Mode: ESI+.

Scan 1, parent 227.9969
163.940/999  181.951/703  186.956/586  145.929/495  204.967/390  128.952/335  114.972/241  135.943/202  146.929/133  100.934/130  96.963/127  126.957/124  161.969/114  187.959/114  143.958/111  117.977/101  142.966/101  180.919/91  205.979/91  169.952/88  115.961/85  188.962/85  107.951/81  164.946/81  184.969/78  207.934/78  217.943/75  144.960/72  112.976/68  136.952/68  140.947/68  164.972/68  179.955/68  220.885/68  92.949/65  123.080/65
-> Reads as inorganic or metal-containing ion. This scan alone may not settle the call. (p = 0.68). It comes off at 10.0 min.

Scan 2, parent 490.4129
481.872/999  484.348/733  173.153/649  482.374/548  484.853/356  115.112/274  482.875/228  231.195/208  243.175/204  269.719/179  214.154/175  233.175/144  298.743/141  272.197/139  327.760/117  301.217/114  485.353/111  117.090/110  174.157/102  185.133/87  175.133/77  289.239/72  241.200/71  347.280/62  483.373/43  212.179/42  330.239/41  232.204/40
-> Best ion formula, uncertain: C27H56NO6+. This scan alone may not settle the call. Much of the strong signal is not assigned to this ion. It comes off at 8.1 min.

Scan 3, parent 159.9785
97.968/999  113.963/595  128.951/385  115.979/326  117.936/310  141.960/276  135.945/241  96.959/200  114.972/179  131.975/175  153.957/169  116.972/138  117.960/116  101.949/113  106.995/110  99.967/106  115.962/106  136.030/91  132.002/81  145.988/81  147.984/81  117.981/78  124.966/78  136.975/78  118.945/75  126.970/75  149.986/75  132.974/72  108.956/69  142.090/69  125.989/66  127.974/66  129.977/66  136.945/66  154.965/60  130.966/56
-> Reads as inorganic or metal-containing ion. (p = 0.80). It comes off at 10.0 min.

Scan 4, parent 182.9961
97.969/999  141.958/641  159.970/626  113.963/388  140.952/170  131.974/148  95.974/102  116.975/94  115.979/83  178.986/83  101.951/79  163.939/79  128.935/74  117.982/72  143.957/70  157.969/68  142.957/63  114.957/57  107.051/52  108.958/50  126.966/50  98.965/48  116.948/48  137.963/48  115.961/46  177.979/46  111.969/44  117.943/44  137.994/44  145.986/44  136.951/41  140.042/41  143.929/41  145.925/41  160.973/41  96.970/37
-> Reads as inorganic or metal-containing ion. (p = 0.80). It comes off at 10.0 min.

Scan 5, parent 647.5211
173.153/999(C10H21O2+)  117.091/473(C6H13O2+)  233.173/440(C12H25O4+)  291.213/433(C15H31O5+)  231.197/430  407.297/290(C21H43O7+)  115.111/251(C7H15O+)  175.134/247  337.104/226  289.237/218(C16H33O4+)  115.075/211(C6H11O2+)  176.136/204  639.470/190  189.148/150(C10H21O3+)  645.961/147  232.194/140  319.246/136(C17H35O5+)  645.451/132  174.154/122  523.380/118  644.947/118  289.202/111  101.060/107(C5H9O2+)  349.296/93  436.830/90  442.771/90  261.212/86  231.164/82  290.228/82(C15H32NO4+)  291.715/82  329.245/82  350.273/82  351.253/82(C21H35O4+)  290.731/79  292.221/79  338.114/79
-> Best ion formula, uncertain: C35H71N2O8+. Another ion of the same compound would help confirm this. (p = 0.65). It comes off at 9.3 min.

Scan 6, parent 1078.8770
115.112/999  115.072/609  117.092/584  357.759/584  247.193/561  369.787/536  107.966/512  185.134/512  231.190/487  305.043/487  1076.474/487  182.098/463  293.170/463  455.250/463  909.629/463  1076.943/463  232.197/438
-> Best ion formula, uncertain: C71H116NO6+. This scan alone may not settle the call. It comes off at 8.4 min.

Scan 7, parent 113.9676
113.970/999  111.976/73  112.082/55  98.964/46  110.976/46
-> Reads as inorganic or metal-containing ion. This scan alone may not settle the call. (p = 0.63). It comes off at 10.0 min.

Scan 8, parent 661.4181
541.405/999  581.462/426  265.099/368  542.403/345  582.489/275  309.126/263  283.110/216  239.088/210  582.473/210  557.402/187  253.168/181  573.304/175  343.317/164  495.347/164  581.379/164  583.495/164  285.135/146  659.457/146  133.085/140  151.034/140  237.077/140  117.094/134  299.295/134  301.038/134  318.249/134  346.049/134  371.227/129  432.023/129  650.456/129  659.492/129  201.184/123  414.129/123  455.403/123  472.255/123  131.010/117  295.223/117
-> Best ion formula, uncertain: C31H65O12S+. Another ion of the same compound would help confirm this. It comes off at 8.3 min.

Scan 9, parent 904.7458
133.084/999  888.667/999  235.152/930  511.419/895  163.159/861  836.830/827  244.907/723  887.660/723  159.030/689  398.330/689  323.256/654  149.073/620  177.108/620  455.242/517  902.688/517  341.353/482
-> Best ion formula, uncertain: C58H98NO6+. This scan alone may not settle the call. It comes off at 8.4 min.

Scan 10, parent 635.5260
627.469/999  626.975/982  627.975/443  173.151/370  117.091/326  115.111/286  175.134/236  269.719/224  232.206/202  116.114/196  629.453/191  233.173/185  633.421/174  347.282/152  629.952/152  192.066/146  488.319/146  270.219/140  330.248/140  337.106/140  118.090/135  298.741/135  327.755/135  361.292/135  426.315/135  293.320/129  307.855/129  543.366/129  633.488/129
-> Best ion formula, uncertain: C39H71O6+. This scan alone may not settle the call. It comes off at 9.0 min.

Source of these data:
Organism: Homo sapiens
Mass spectrometer: maXis
This injection: material: skin swab
Dataset: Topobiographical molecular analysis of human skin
